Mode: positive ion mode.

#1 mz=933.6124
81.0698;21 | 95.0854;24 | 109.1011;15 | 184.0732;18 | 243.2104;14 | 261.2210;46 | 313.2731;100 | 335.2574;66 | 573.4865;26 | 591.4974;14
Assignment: Fragments with one fitting formula: 109.1011 C8H13+, 95.0854 C7H11+, 81.0698 C6H9+. Retention time: 8.8 min.

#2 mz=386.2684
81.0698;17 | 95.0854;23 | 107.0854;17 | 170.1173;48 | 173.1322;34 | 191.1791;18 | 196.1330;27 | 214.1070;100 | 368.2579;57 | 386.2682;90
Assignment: C24H36NO3+; most likely C24H35NO3 as [M+H]+. No structure assigned. Estimated probability 0.89. Retention time: 8.8 min.
Fragment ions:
- 386.2682 = C24H36NO3+ (precursor)
- 368.2579 = C24H34NO2+ (H2O lost)
- 196.1330 = C11H18NO2+
- 191.1791 = C14H23+
- 173.1322 = C13H17+
- 170.1173 = C9H16NO2+
- 107.0854 = C8H11+
- 95.0854 = C7H11+
- 81.0698 = C6H9+

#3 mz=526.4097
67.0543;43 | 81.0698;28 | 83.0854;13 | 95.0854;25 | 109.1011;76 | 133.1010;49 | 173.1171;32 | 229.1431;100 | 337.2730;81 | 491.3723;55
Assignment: C30H56NO6+; most likely C30H52O6 as [M+NH4]+. No structure assigned. Likely class: Glycerolipids. Estimated probability 0.98. Retention time: 8.8 min.
Fragment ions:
- 491.3723 = C30H51O5+ (H2O + NH3 lost)
- 337.2730 = C21H37O3+
- 229.1431 = C12H21O4+
- 173.1171 = C9H17O3+
- 133.1010 = C10H13+
- 109.1011 = C8H13+
- 95.0854 = C7H11+
- 83.0854 = C6H11+
- 81.0698 = C6H9+
- 67.0543 = C5H7+

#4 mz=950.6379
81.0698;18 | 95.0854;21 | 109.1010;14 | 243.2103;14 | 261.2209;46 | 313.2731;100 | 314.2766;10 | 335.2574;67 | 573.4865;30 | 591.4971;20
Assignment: Fragments with one fitting formula: 109.1010 C8H13+, 95.0854 C7H11+, 81.0698 C6H9+. Retention time: 8.8 min.

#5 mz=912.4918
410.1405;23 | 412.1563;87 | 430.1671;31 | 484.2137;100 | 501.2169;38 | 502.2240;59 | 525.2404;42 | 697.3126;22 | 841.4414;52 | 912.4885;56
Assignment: Unassigned. Retention time: 8.7 min.

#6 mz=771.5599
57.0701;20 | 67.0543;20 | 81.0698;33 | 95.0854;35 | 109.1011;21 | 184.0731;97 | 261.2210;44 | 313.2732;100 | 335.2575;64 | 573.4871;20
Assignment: Fragments with one fitting formula: 109.1011 C8H13+, 95.0854 C7H11+, 81.0698 C6H9+, 67.0543 C5H7+, 57.0701 C4H9+. Retention time: 8.8 min.

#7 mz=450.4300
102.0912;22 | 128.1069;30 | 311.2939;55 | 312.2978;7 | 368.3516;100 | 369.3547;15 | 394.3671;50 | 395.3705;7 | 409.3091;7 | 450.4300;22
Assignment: Tentative composition C29H56NO2+. This scan alone may not settle the call. Estimated probability 0.89. Retention time: 8.8 min.
Fragment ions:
- 450.4300 = C29H56NO2+ (precursor)
- 394.3671 = C25H48NO2+ (C4H8 lost)
- 368.3516 = C23H46NO2+ (C6H10 lost)
- 311.2939 = C20H39O2+
- 128.1069 = C7H14NO+
- 102.0912 = C5H12NO+

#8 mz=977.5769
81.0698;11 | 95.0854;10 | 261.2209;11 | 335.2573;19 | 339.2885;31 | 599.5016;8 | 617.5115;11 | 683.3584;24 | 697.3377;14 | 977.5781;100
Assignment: Fragments with one fitting formula: 95.0854 C7H11+, 81.0698 C6H9+. Retention time: 8.8 min.

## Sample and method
Species: Alternaria
MS platform: Q Exactive
Time: 3 weeks
Material: fungal culture extract
Method: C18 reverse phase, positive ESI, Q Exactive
Extract: ethyl acetate
Project: Chemical and Genetic Fungal Diversity
Keywords: LCMS, ALTERNARIA
Accession: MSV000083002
